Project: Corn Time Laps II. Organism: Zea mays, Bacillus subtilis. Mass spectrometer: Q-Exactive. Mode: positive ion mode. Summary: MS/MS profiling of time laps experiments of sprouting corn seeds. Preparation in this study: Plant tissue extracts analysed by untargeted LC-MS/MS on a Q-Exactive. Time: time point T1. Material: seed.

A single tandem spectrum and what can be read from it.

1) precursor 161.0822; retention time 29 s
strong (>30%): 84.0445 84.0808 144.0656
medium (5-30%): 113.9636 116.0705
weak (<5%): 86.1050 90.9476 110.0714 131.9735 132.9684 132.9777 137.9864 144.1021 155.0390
Ion formula probably C8H9N4+. This scan alone may not settle the call. Much of the strong signal is not assigned to this ion.
